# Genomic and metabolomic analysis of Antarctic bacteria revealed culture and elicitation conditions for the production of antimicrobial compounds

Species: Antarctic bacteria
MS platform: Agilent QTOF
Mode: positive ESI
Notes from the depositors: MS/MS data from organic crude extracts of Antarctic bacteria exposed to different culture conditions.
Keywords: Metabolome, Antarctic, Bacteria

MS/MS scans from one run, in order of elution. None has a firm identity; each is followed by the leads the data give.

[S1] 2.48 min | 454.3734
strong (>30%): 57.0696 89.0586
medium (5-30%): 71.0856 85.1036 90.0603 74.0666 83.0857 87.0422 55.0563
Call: Tentatively CCCCCCCCCCCOCCOCCOCCOCCOCCOCCO or a related isomer (C23H48O7, [M+NH4]+).
Peak formulas, by exact mass: 57.0696 C4H9+; 71.0856 C5H11+; 83.0857 C6H11+; 87.0422 C4H7O2+; 89.0586 C4H9O2+
Ranked candidates for C23H48O7 [M+NH4]+: CCCCCCCCCCCOCCOCCOCCOCCOCCOCCO, p=0.52; not listed, p=0.48

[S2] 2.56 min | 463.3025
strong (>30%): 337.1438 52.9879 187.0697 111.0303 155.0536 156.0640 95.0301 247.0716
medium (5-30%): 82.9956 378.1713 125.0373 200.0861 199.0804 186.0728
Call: Best ion formula, uncertain: C25H44NaO6+. This scan alone may not settle the call.

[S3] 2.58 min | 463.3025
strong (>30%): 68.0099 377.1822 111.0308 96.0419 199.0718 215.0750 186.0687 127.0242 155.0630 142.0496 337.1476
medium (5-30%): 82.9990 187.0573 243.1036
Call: Best ion formula, uncertain: C25H44NaO6+. This scan alone may not settle the call.

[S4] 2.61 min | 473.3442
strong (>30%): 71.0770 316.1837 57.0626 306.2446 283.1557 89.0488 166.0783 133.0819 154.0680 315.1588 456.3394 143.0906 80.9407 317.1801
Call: Best ion formula, uncertain: C24H50NaO7+. This ion alone may not settle the call.

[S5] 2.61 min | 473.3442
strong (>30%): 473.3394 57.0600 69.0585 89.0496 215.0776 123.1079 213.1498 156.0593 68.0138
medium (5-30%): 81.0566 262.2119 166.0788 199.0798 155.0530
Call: Best ion formula, uncertain: C24H50NaO7+. This ion alone may not settle the call. Some main peaks are unassigned, so the spectrum may be mixed.

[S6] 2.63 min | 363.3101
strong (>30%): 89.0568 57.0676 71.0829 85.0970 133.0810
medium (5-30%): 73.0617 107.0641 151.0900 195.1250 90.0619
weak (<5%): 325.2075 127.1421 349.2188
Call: Ion formula C20H43O5+; adduct and structure open. This scan alone may not settle the call. Some main peaks are unassigned, so the spectrum may be mixed.

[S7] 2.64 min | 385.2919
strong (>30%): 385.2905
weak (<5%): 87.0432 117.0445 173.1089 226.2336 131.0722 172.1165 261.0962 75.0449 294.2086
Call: Best ion formula, uncertain: C20H42NaO5+. This ion alone may not settle the call.

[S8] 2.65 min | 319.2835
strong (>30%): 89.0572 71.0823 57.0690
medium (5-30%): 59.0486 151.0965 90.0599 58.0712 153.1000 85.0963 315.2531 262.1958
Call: Ion formula C18H39O4+; adduct and structure open. This scan alone may not settle the call. Some main peaks are unassigned, so the spectrum may be mixed.

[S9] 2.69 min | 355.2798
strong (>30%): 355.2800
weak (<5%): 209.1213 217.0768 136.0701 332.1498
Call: Reads as siloxane background ion. This scan alone may not settle the call.

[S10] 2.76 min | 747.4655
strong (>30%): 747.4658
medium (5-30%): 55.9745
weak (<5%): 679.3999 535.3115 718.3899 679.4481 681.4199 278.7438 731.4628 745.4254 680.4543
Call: Best ion formula, uncertain: C40H68NaO11+. This scan alone may not settle the call.

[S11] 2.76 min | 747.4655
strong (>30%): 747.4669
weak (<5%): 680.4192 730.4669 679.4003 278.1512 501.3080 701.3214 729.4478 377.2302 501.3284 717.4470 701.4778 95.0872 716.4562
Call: Ion C40H68NaO11+, likely [M+Na]+ of C40H68O11; structure open. This scan alone may not settle the call.
Peak formulas, by exact mass: 501.3080 C26H45O9+; 501.3284 C23H49O11+; 679.4003 C35H60NaO11+; 717.4470 C39H66NaO10+; 729.4478 C40H66NaO10+; 747.4669 C40H68NaO11+ (precursor)
Ranked candidates for C40H68O11 [M+Na]+: Nigericin, COC1CC(CC2CCC(C)C(C(C)C(=O)O)O2)OC2(OC(C)(C3CCC(C)(C4OC(C5OC(O)(CO)C(C)CC5C)CC4C)O3)CC2C)C1C, p=0.34; Abierixin, COC1CC(CC(O)CCC(C)C=C(C)C(=O)O)OC2(OC(C)(C3CCC(C)(C4OC(C5OC(O)(CO)C(C)CC5C)CC4C)O3)CC2C)C1C, p=0.11; not listed, p=0.55

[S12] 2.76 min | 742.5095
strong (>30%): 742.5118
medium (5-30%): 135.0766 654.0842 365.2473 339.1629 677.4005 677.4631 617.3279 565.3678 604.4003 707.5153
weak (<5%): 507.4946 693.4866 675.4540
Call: Best ion formula, uncertain: C40H72NO11+. This scan alone may not settle the call.

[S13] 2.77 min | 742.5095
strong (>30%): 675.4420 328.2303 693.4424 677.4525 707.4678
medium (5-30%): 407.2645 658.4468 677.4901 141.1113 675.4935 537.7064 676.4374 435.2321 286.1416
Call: Ion formula C40H72NO11+; adduct and structure open. This scan alone may not settle the call.
Peak formulas, by exact mass: 286.1416 C17H20NO3+; 407.2645 C20H39O8+; 658.4468 C35H64NO10+; 675.4420 C39H63O9+; 676.4374 C38H62NO9+; 707.4678 C40H67O10+

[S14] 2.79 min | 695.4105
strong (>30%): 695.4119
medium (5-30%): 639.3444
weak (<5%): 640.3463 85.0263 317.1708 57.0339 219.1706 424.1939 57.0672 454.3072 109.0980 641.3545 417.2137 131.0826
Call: Neutral losses: C4H8 to 639.3444. Small ions: 57.0339 C3H5O+.

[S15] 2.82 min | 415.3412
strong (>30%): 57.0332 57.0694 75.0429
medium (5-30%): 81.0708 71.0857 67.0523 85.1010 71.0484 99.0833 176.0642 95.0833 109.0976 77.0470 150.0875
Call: Ion C24H47O5+, likely [M+H]+ of C24H46O5; structure open. Likely class: Glycerolipids.
Peak formulas, by exact mass: 57.0332 C3H5O+; 57.0694 C4H9+; 71.0484 C4H7O+; 71.0857 C5H11+; 75.0429 C3H7O2+; 81.0708 C6H9+; 85.1010 C6H13+
Ranked candidates for C24H48O6 [M+H-H2O]+: 3-(2,3-Dihydroxypropoxy)-2-hydroxypropyl stearate, CCCCCCCCCCCCCCCCCC(=O)OCC(O)COCC(O)CO, p=0.11; [2-(2,3-dihydroxypropoxy)-3-hydroxypropyl] octadecanoate, CCCCCCCCCCCCCCCCCC(=O)OCC(CO)OCC(O)CO, p=0.03; not listed, p=0.86

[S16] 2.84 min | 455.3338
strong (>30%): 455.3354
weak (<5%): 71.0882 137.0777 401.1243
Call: Best ion formula, uncertain: C24H48NaO6+. This scan alone may not settle the call.

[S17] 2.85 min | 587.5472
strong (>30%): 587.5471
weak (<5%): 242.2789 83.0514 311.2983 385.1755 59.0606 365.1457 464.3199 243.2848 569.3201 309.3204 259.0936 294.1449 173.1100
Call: Best ion formula, uncertain: C36H72N2NaO2+. This ion alone may not settle the call.

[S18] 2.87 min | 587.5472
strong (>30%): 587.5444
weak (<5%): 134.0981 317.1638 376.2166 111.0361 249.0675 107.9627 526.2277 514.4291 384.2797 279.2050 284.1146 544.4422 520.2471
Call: Ion formula C36H72N2NaO2+; adduct and structure open. This ion alone may not settle the call.

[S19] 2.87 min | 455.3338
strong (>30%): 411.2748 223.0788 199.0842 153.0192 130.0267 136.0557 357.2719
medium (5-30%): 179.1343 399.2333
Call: Best ion formula, uncertain: C24H48NaO6+. This scan alone may not settle the call. Some main peaks are unassigned, so the spectrum may be mixed.

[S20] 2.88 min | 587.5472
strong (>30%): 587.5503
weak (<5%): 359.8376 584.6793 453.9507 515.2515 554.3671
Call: Ion formula C36H72N2NaO2+; adduct and structure open. This ion alone may not settle the call.

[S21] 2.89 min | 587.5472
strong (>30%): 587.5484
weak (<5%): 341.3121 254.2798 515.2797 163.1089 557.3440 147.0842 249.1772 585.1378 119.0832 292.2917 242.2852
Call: Ion formula C36H72N2NaO2+; adduct and structure open. This ion alone may not settle the call.

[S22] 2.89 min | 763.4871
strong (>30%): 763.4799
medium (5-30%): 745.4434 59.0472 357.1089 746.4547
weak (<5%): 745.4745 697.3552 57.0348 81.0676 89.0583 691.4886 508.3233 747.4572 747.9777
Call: Neutral losses: H2O to 745.4745. Small ions: 89.0583 C4H9O2+, 57.0348 C3H5O+. Possible markers: 89.0583 (polyethylene glycol unit).

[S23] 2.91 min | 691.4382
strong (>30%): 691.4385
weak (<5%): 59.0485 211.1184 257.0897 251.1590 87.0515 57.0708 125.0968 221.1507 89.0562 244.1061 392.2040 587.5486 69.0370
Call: Small ions: 125.0968 C8H13O+, 59.0485 C3H7O+, 57.0708 C4H9+.

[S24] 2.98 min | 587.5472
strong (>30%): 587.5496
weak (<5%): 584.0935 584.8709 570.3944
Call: Ion formula C36H72N2NaO2+; adduct and structure open. This ion alone may not settle the call.

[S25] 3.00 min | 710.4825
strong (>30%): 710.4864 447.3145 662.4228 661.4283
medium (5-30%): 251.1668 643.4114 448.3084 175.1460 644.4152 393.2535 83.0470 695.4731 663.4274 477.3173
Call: Ranked ion formulas (unconfirmed): C39H68NO10+, score 0.18.

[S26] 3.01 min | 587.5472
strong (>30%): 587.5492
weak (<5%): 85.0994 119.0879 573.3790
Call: Likely tridodecyl phosphite, CCCCCCCCCCCCOP(OCCCCCCCCCCCC)OCCCCCCCCCCCC or a close isomer (C36H75O3P, [M+H]+).

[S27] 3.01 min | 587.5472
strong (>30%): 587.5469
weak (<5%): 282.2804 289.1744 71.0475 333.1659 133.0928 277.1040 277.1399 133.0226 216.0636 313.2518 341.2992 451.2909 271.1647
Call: Ion formula C36H72N2NaO2+; adduct and structure open. This ion alone may not settle the call.

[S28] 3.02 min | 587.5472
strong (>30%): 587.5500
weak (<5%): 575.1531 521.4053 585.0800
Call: Best ion formula, uncertain: C36H72N2NaO2+. This ion alone may not settle the call.

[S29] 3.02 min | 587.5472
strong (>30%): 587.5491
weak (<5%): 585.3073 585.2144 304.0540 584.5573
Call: Ion formula C36H72N2NaO2+; adduct and structure open. This ion alone may not settle the call.
